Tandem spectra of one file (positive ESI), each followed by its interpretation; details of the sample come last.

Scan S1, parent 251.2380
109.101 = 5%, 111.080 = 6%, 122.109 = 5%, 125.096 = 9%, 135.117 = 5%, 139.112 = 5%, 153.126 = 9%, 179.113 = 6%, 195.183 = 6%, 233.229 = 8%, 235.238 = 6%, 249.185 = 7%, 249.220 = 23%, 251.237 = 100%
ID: Best ion formula, uncertain: C17H31O+. Retention 9.8 min.
Peak assignments: 109.101: C8H13+; 111.080: C7H11O+; 125.096: C8H13O+; 135.117: C10H15+; 139.112: C9H15O+; 153.126: C10H17O+ (loss of C7H14); 233.229: C17H29+ (loss of H2O); 251.237: C17H31O+ precursor
Possible structures for C17H30O [M+H]+ (probability): 17% heptadec-4-en-1-yn-3-ol, C#CC(O)C=CCCCCCCCCCCCC; 8% heptadeca-1,3-dien-1-one, CCCCCCCCCCCCCC=CC=C=O; 75% something else

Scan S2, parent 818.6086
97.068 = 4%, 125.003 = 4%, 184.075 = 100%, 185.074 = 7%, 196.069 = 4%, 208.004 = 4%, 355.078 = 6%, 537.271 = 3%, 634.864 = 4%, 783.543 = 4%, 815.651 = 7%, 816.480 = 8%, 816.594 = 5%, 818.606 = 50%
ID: Probably PC O-40:7, C48H84NO7P, as [M+H]+. Retention 9.9 min.

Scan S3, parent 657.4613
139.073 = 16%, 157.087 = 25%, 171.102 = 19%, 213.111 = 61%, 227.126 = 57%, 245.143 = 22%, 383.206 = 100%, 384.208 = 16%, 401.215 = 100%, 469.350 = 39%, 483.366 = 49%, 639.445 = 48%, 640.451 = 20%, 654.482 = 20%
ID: Best ion formula, uncertain: C36H65O10+. Retention 10.2 min.
Peak assignments: 157.087: C8H13O3+; 171.102: C9H15O3+; 213.111: C11H17O4+; 227.126: C12H19O4+; 383.206: C20H31O7+; 401.215: C20H33O8+; 469.350: C27H49O6+; 483.366: C28H51O6+; 639.445: C36H63O9+ (loss of H2O)

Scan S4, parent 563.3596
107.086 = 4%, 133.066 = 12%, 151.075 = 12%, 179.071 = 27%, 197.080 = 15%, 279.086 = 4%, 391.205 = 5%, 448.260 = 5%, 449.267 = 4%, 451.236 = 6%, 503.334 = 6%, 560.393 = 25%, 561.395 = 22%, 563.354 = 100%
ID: Best ion formula, uncertain: C30H52NaO8+. A better scan would help confirm this. Retention 10.3 min.
Peak assignments: 107.086: C8H11+; 133.066: C9H9O+; 151.075: C9H11O2+; 179.071: C10H11O3+; 391.205: C20H32NaO6+; 503.334: C28H48NaO6+ (loss of C2H4O2); 563.354: C30H52NaO8+ precursor

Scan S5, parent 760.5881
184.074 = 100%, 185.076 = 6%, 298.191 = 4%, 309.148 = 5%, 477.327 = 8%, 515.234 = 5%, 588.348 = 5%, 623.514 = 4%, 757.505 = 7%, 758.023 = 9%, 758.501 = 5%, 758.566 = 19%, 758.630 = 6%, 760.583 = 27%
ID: Likely formula C42H82NO8P ([M+H]+, ion C42H83NO8P+). Likely class: Glycerophospholipids. Retention 10.3 min.
Peak assignments: 623.514: C38H72O4P+; 760.583: C42H83NO8P+ precursor

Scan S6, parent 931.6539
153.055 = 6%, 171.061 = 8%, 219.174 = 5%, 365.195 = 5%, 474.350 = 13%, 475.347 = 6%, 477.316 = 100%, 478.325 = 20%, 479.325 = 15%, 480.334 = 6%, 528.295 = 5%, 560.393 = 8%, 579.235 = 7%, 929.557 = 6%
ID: Best ion formula, uncertain: C52H92NaO12+. Retention 10.4 min.
Peak assignments: 153.055: C8H9O3+; 475.347: C29H47O5+; 579.235: C27H40NaO12+

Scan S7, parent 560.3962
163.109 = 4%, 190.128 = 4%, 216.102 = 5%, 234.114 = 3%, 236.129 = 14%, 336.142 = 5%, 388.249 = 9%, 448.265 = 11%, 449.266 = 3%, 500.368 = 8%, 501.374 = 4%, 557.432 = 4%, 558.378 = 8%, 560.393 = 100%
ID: Best ion formula, uncertain: C31H55NNaO6+. A better scan would help confirm this. Retention 10.4 min.
Peak assignments: 163.109: C9H16NaO+; 234.114: C13H16NO3+; 236.129: C13H18NO3+; 336.142: C15H23NNaO6+; 388.249: C21H35NNaO4+; 448.265: C23H39NNaO6+; 500.368: C29H51NNaO4+ (loss of C2H4O2); 560.393: C31H55NNaO6+ precursor

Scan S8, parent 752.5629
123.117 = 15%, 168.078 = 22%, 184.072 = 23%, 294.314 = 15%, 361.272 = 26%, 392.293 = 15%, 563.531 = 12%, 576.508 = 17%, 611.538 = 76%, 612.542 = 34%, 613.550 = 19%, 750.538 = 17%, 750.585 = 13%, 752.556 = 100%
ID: Best ion formula, uncertain: C43H79NO7P+. Likely class: Glycerophospholipids. Retention 10.4 min.
Peak assignments: 123.117: C9H15+; 168.078: C5H15NO3P+; 184.072: C5H15NO4P+; 294.314: C20H40N+; 361.272: C23H37O3+; 611.538: C41H71O3+; 752.556: C43H79NO7P+ precursor

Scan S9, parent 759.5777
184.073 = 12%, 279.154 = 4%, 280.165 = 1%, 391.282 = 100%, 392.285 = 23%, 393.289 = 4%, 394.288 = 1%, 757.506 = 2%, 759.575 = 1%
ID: Best ion formula, uncertain: C44H80NaO8+. Retention 10.5 min.
Peak assignments: 279.154: C14H24NaO4+; 759.575: C44H80NaO8+ precursor

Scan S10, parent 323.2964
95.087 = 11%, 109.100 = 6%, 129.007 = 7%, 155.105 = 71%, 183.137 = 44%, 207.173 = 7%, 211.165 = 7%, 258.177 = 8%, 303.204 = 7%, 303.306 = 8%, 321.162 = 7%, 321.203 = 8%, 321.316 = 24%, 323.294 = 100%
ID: Likely formula C21H38O2 ([M+H]+, ion C21H39O2+). Retention 10.6 min.
Peak assignments: 95.087: C7H11+; 109.100: C8H13+; 155.105: C9H15O2+; 183.137: C11H19O2+; 207.173: C14H23O+; 323.294: C21H39O2+ precursor

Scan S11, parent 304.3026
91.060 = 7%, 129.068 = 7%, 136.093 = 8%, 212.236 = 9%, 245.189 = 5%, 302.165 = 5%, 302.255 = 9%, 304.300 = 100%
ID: [M]+ of C21H38N; a weak lead is Benzododecinium, CCCCCCCCCCCC[N+](C)(C)Cc1ccccc1 or something close to it. Retention 10.6 min.

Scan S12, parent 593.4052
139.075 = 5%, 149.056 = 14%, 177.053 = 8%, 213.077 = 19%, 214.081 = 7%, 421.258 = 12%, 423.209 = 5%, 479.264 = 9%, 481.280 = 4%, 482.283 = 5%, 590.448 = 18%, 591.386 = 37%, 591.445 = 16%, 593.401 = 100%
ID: Best ion formula, uncertain: C32H58NaO8+. Retention 10.8 min.
Peak assignments: 139.075: C8H11O2+; 149.056: C7H10NaO2+; 213.077: C10H13O5+; 421.258: C22H38NaO6+; 479.264: C24H40NaO8+; 481.280: C24H42NaO8+; 593.401: C32H58NaO8+ precursor
Possible structures for C32H58O8 [M+Na]+ (probability): 11% tris(2-ethylhexyl) 2-acetyloxypropane-1,2,3-tricarboxylate, CCCCC(CC)COC(=O)CC(CC(=O)OCC(CC)CCCC)(OC(C)=O)C(=O)OCC(CC)CCCC; 8% CC(=O)OC(CC(=O)OCCCCCC(C)C)(CC(=O)OCCCCCC(C)C)C(=O)OCCCCCC(C)C; 81% something else

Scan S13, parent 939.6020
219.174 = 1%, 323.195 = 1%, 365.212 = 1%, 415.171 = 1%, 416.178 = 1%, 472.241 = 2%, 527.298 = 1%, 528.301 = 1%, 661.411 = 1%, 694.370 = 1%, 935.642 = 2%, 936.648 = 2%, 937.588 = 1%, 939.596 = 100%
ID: Best ion formula, uncertain: C56H84NaO10+. Another ion of the same compound would help confirm this. Retention 10.8 min.
Peak assignments: 323.195: C20H28NaO2+; 939.596: C56H84NaO10+ precursor

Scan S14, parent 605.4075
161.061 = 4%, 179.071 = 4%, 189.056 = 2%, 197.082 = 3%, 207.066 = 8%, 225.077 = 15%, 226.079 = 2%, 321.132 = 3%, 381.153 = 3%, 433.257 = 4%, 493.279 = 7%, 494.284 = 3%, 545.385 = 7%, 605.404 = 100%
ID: Best ion formula, uncertain: C33H58NaO8+. Retention 10.9 min.
Peak assignments: 161.061: C10H9O2+; 179.071: C10H11O3+; 189.056: C11H9O3+; 197.082: C10H13O4+; 207.066: C11H11O4+; 225.077: C11H13O5+; 381.153: C17H26NaO8+; 433.257: C23H38NaO6+; 493.279: C25H42NaO8+; 605.404: C33H58NaO8+ precursor

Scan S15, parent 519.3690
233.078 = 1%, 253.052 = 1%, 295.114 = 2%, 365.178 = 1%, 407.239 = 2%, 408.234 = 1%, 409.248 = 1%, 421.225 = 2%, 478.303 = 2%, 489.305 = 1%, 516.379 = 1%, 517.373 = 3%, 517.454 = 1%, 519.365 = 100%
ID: Best ion formula, uncertain: C29H52NaO6+. Another ion of the same compound would help confirm this. Retention 11.0 min.

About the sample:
Organism or sample type: Cyanobacteria
MS platform: maXis
Preparation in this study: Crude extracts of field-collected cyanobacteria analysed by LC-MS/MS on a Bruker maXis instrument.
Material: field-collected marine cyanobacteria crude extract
Method: maXis LC-MS/MS
Title: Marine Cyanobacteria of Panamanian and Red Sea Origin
